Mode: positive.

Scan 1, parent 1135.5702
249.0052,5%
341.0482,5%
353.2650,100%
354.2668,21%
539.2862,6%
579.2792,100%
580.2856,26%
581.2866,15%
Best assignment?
Best ion formula, uncertain: C50H96NaO22S2+. Much of the strong signal is not assigned to this ion. RT = 6.8 min

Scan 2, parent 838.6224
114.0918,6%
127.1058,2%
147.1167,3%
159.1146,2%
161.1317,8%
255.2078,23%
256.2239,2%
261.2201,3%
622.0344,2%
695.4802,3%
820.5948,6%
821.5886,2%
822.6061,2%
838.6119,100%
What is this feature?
Fragments with one fitting formula: 161.1317 C12H17+, 147.1167 C11H15+. RT = 6.9 min

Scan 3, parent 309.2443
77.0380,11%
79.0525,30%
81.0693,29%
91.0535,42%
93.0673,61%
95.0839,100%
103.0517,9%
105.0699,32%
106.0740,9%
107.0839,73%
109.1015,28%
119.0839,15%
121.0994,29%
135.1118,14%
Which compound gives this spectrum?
The ion is C19H33O3+. A better scan would help confirm this. Much of the strong signal is not assigned to this ion. RT = 7.0 min

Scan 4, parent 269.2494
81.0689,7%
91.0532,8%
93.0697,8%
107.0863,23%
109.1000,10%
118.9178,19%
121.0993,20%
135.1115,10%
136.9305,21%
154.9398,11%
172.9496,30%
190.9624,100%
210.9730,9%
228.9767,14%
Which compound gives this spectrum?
The ion is C17H33O2+. A better scan would help confirm this. Much of the strong signal is not assigned to this ion. RT = 7.0 min

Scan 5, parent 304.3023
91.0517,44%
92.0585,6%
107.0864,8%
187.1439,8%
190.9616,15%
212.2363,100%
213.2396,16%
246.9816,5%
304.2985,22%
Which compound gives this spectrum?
[M]+ of C21H38N; a weak lead is Benzododecinium, CCCCCCCCCCCC[N+](C)(C)Cc1ccccc1 or something close to it. A better scan would help confirm this. Confidence 0.54. RT = 7.1 min.
Ranked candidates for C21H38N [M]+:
  0.54 Benzododecinium, CCCCCCCCCCCC[N+](C)(C)Cc1ccccc1
  0.04 benzyl-decyl-diethylazanium, CCCCCCCCCC[N+](CC)(CC)Cc1ccccc1
  0.42 something else
Peak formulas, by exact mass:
  212.2363 = C14H30N+ (loss of C7H8)
  304.2985 = C21H38N+ (precursor)

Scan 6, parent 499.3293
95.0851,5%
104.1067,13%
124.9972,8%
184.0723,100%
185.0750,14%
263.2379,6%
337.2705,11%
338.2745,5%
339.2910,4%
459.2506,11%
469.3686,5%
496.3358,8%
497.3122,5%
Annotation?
Fragments with one fitting formula: 104.1067 C5H14NO+, 95.0851 C7H11+. RT = 7.3 min

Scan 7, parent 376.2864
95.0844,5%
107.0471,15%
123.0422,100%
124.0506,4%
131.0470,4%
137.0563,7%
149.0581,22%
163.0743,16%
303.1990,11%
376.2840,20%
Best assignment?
Best ion formula, uncertain: C23H38NO3+. A better scan would help confirm this. Much of the strong signal is not assigned to this ion. RT = 7.3 min

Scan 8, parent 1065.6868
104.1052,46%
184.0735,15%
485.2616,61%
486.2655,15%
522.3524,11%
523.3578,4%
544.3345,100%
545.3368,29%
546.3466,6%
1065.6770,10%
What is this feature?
The ion is C52H104N2NaO14P2+. Much of the strong signal is not assigned to this ion. RT = 7.5 min

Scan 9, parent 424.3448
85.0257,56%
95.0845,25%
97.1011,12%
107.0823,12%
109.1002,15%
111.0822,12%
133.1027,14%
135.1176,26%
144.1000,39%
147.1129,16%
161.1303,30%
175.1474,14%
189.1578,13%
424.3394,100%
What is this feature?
The ion is C25H46NO4+. Much of the strong signal is not assigned to this ion. RT = 7.6 min

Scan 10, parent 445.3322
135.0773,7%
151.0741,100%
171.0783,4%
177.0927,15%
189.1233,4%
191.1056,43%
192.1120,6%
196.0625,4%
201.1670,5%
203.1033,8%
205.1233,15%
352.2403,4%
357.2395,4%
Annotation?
Best ion formula, uncertain: C28H45O4+. A better scan would help confirm this. Confidence 0.73. RT = 7.7 min.
Peak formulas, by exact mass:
  151.0741 = C9H11O2+
  191.1056 = C12H15O2+
  357.2395 = C23H33O3+ (loss of C5H12O)

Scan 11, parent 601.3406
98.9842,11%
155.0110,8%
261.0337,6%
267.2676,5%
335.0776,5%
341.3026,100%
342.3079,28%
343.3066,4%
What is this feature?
Tentatively the lipid LPI 18:0 (C27H53O12P, [M+H]+). A better scan would help confirm this. Confidence 0.70. RT = 7.8 min.
Peak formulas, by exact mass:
  98.9842 = H4O4P+
  267.2676 = C18H35O+
  341.3026 = C21H41O3+

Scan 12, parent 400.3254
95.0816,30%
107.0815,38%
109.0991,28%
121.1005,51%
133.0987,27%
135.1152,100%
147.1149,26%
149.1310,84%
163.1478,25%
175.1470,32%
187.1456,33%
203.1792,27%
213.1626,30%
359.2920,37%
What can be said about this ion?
Best ion formula, uncertain: C26H42NO2+. A better scan would help confirm this. RT = 7.8 min

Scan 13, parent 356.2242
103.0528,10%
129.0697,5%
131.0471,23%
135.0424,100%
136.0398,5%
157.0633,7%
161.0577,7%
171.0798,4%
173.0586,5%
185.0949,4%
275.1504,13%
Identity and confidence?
The ion is C22H30NO3+. A better scan would help confirm this. Much of the strong signal is not assigned to this ion. RT = 8.0 min

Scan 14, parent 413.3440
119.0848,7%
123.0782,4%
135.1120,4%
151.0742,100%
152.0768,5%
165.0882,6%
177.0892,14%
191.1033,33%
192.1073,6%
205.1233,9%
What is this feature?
Likely formula C28H44O2 ([M+H]+, ion C28H45O2+). Class: Prenol lipids. A better scan would help confirm this. Confidence 0.76. RT = 8.3 min.
Ranked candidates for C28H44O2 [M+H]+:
  0.33 CC(C)=CCCC(C)CCCC(C)=CCCC1(C)CCc2cc(O)c(C)c(C)c2O1
  0.17 CC(=CCCC1(C)CCc2c(C)c(O)cc(C)c2O1)CCC=C(C)CCCC(C)C
  0.50 something else
Peak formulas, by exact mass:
  119.0848 = C9H11+
  151.0742 = C9H11O2+

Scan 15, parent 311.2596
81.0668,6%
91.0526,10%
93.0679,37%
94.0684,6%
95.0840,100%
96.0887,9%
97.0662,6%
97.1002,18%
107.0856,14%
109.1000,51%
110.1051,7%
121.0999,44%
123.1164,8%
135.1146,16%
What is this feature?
The ion is C19H35O3+. Another ion of the same compound would help confirm this. Much of the strong signal is not assigned to this ion. RT = 8.6 min

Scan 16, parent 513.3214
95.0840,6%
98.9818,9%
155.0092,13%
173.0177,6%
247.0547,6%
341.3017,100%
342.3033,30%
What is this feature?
The ion is C24H50O9P+. A better scan would help confirm this. RT = 8.7 min

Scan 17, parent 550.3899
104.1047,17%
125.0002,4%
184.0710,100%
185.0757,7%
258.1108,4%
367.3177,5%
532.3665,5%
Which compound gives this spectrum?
The ion is C28H57NO7P+. A better scan would help confirm this. RT = 8.8 min

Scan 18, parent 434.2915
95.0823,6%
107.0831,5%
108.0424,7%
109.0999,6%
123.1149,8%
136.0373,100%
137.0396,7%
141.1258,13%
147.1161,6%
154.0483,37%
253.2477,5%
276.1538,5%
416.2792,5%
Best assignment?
The ion is C25H40NO5+. A better scan would help confirm this. RT = 9.0 min

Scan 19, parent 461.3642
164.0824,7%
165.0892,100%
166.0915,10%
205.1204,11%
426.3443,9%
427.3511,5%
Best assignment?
Best ion formula, uncertain: C29H49O4+. A better scan would help confirm this. Much of the strong signal is not assigned to this ion. RT = 9.0 min

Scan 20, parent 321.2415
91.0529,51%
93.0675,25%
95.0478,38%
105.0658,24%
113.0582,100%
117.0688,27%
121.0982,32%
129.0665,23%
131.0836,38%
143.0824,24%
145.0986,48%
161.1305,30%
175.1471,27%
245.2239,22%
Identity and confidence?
Best ion formula, uncertain: C18H34NaO3+. A better scan would help confirm this. Confidence 0.89. RT = 9.0 min.
Peak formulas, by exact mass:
  91.0529 = C7H7+
  95.0478 = C6H7O+
  117.0688 = C9H9+
  175.1471 = C13H19+

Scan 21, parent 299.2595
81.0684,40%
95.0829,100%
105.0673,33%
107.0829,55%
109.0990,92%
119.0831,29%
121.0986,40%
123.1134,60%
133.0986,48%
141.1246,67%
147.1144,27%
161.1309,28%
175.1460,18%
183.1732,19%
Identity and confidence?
Best ion formula, uncertain: C18H35O3+. Another ion of the same compound would help confirm this. Much of the strong signal is not assigned to this ion. RT = 9.0 min

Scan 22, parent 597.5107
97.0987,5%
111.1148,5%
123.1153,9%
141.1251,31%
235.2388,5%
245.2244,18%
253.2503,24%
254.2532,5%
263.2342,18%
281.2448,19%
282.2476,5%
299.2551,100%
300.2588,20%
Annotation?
The ion is C36H69O6+. A better scan would help confirm this. Much of the strong signal is not assigned to this ion. RT = 9.1 min

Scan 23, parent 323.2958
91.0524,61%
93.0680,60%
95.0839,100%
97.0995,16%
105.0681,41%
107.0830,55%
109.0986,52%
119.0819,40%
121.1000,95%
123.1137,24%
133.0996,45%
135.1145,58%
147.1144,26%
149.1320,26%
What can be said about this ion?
The ion is C21H39O2+. Another ion of the same compound would help confirm this. Much of the strong signal is not assigned to this ion. RT = 9.1 min

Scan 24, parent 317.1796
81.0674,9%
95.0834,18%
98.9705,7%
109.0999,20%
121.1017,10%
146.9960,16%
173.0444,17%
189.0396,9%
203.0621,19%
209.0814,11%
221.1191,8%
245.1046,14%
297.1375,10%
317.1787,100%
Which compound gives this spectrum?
Fragments with one fitting formula: 109.0999 C8H13+. RT = 9.8 min

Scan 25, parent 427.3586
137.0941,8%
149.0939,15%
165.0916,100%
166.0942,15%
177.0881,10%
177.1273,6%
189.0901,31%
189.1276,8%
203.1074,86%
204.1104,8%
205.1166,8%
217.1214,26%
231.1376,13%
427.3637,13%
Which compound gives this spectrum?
Best ion formula, uncertain: C29H47O2+. Another ion of the same compound would help confirm this. RT = 10.0 min

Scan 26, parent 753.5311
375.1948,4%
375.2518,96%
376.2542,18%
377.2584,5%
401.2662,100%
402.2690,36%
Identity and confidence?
Candidate ion formulas, none certain: C41H73N2O10+ (98% of fragment height). RT = 10.1 min

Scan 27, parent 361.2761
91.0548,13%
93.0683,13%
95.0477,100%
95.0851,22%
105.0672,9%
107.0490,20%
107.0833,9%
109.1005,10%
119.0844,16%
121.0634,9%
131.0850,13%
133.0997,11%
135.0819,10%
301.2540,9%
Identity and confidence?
Fragments with one fitting formula: 131.0850 C10H11+, 119.0844 C9H11+, 109.1005 C8H13+, 107.0490 C7H7O+, 95.0851 C7H11+, 91.0548 C7H7+. RT = 10.3 min

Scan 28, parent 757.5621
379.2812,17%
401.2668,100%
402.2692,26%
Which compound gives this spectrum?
Candidate ion formulas, none certain: C41H77N2O10+ (100% of fragment height). RT = 10.3 min

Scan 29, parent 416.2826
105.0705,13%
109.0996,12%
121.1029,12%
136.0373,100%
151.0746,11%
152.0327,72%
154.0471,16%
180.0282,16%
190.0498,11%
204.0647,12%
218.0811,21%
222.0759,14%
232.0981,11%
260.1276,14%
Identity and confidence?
Likely formula C25H37NO4 ([M+H]+, ion C25H38NO4+). Class: Benzene and substituted derivatives. Confidence 0.91. RT = 10.5 min.
Peak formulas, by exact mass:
  151.0746 = C9H11O2+
  152.0327 = C7H6NO3+
  180.0282 = C8H6NO4+
  190.0498 = C10H8NO3+
  204.0647 = C11H10NO3+
  218.0811 = C12H12NO3+
  222.0759 = C11H12NO4+
  260.1276 = C15H18NO3+

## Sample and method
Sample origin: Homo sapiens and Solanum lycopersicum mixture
Mass spectrometer: maXis
Study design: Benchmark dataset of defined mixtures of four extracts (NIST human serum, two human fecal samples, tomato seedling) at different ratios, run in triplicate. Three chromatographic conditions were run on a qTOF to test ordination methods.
Sample: material: mixture of human serum (NIST SRM 1950), human fecal extracts and tomato seedling extract; serum percent: 40; extract: 70/30 methanol/water, SPE Oasis HLB
Dataset: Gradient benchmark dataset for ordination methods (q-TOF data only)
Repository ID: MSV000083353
